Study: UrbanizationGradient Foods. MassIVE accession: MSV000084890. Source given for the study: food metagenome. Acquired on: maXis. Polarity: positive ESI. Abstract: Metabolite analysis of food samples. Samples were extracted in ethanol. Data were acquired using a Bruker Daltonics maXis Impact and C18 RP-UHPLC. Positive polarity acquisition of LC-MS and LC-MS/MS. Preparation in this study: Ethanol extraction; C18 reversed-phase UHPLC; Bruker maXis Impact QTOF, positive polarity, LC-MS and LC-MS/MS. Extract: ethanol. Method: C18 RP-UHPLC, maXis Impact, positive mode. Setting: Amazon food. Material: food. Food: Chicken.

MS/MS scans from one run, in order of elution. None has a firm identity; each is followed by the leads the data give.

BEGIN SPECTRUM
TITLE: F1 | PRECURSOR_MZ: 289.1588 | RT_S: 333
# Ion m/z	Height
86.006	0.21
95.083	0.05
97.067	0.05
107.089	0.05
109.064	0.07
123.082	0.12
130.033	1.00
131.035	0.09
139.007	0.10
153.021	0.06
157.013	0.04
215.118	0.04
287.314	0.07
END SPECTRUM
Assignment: Tentative formulas, best first: C13H25N2O3S+ 0.33.

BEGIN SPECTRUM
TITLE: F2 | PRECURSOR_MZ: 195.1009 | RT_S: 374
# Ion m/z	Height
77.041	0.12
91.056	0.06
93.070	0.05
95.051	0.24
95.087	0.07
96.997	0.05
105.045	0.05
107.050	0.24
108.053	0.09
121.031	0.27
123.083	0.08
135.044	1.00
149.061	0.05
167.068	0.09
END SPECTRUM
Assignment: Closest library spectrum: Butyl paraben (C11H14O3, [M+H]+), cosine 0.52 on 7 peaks; too weak to name it. Tentative formulas, best first: C11H15O3+ 0.18. Fragments with one fitting formula: 107.050 C7H7O+, 93.070 C7H9+.

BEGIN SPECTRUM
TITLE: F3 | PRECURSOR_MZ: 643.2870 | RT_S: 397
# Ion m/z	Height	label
123.042	0.19
124.045	0.08
137.057	0.22
139.006	0.09
176.991	0.17
179.105	0.08	C9H16NaO2+
195.004	0.08	C3H9NaO6P+
197.076	0.16
209.080	0.27
253.103	0.11
265.008	0.27	C6H11NaO8P+
283.019	0.70	C6H13NaO9P+
309.131	0.11	C14H22NaO6+
323.143	0.11	C24H19O+
325.165	0.11	C17H25O6+
327.141	0.09	C14H24NaO7+
337.277	0.11
339.142	0.08	C15H24NaO7+
357.053	0.16
361.277	0.13
369.195	0.08
381.192	0.12	C20H29O7+
401.272	0.15	C25H37O4+
463.224	0.58	C23H37NaO6P+
464.230	0.10
481.231	0.32
641.326	0.08
643.284	1.00	C29H49NaO12P+ precursor
END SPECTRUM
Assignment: Tentatively the lipid LPI 20:4 (C29H49O12P, [M+Na]+).

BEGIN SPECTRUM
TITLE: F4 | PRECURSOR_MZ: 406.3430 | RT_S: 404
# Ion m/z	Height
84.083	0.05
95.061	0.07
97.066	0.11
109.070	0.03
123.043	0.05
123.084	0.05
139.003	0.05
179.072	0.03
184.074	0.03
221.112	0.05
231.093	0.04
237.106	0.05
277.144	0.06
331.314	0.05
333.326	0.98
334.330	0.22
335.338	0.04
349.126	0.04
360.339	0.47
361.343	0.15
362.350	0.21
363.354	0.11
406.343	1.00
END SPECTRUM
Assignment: Tentative formulas, best first: C24H44N3O2+ 0.19. Neutral losses: CH2O2 to 360.339. Fragments with one fitting formula: 95.061 C5H7N2+.

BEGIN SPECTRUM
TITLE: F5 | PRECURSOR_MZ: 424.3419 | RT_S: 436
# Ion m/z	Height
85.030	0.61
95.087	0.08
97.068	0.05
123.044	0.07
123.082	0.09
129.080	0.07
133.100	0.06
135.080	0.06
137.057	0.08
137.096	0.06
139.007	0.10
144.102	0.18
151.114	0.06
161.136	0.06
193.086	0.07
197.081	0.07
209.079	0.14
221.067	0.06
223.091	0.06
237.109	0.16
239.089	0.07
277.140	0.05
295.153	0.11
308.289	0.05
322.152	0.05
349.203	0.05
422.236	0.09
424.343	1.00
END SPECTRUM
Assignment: Tentative composition C25H46NO4+.

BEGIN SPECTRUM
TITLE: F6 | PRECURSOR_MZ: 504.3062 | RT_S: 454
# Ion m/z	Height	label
120.967	0.11
121.064	0.03
123.042	0.04
125.099	0.02
139.007	0.03
142.061	0.03
145.999	0.03
155.070	0.03
176.992	0.03
181.082	0.02
195.002	0.12
243.124	0.04
291.234	0.03
341.306	0.28	C21H41O3+
342.310	0.08
363.288	0.02
367.322	0.05
381.190	0.02
381.296	0.05
382.302	0.03
421.217	0.02
443.252	0.14
444.254	0.03
461.265	1.00	C21H43NaO7P+
462.270	0.24
463.273	0.06
477.236	0.02
504.304	0.12	C23H48NNaO7P+ precursor
END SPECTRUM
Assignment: Likely formula C23H48NO7P ([M+Na]+, ion C23H48NNaO7P+). Likely class: Glycerophospholipids. This scan alone may not settle the call.

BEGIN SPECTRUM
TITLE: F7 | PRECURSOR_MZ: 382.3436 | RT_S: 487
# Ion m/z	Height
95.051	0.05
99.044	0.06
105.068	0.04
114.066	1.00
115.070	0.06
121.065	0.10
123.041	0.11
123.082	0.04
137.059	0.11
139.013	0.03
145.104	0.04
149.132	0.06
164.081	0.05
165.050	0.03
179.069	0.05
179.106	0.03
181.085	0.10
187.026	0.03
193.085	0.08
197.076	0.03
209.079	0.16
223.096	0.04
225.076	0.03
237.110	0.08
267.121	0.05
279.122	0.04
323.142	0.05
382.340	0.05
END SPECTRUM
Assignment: Tentative formulas, best first: C22H44N3O2+ 0.25. Fragments with one fitting formula: 114.066 C4H8N3O+, 99.044 C5H7O2+.

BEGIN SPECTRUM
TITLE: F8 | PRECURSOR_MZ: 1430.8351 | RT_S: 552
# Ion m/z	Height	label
126.056	0.14	C6H8NO2+
138.055	0.03
144.066	0.04
186.076	0.13	C8H12NO4+
204.087	1.00	C8H14NO5+
205.090	0.11
264.270	0.16	C18H34N+
265.270	0.04
366.141	0.06	C14H24NO10+
407.166	0.66
408.169	0.11
409.171	0.03
502.500	0.11	C34H64NO+
503.501	0.04
520.509	0.68
521.513	0.23
522.518	0.04
538.520	0.12
539.522	0.03
682.565	0.05
683.574	0.03
844.613	0.10
845.621	0.04
1006.663	0.15	C47H96N3O19+
1007.669	0.06
1209.745	0.06
1210.749	0.04
1412.817	0.04
END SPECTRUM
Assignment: [M+H]+ of C68H123N3O28; a weak lead is i-Forssman d18:1/16:0, CCCCCCCCCCCCCC=CC(O)C(COC1OC(CO)C(OC2OC(CO)C(O)C(OC3OC(CO)C(O)C(OC4OC(CO)C(O)C(OC5OC(CO)C(O)C(O)C5NC(C)=O)C4NC(C)=O)C3O)C2O)C(O)C1O)NC(=O)CCCCCCCCCCCCCCC or something close to it. Likely class: Sphingolipids.
Structure candidates for C68H123N3O28 [M+H]+, most likely first: Forssman d18:1/16:0, CCCCCCCCCCCCCC=CC(O)C(COC1OC(CO)C(OC2OC(CO)C(OC3OC(CO)C(O)C(OC4OC(CO)C(O)C(OC5OC(CO)C(O)C(O)C5NC(C)=O)C4NC(C)=O)C3O)C(O)C2O)C(O)C1O)NC(=O)CCCCCCCCCCCCCCC 0.19 | i-Forssman d18:1/16:0, CCCCCCCCCCCCCC=CC(O)C(COC1OC(CO)C(OC2OC(CO)C(O)C(OC3OC(CO)C(O)C(OC4OC(CO)C(O)C(OC5OC(CO)C(O)C(O)C5NC(C)=O)C4NC(C)=O)C3O)C2O)C(O)C1O)NC(=O)CCCCCCCCCCCCCCC 0.17 | CCCCCCCCCCCCCC=CC(O)C(COC1OC(CO)C(OC2OC(CO)C(OC3OC(CO)C(O)C(OC4OC(COC5OC(CO)C(O)C(O)C5NC(C)=O)C(O)C(O)C4NC(C)=O)C3O)C(O)C2O)C(O)C1O)NC(=O)CCCCCCCCCCCCCCC 0.04 | none of these 0.60
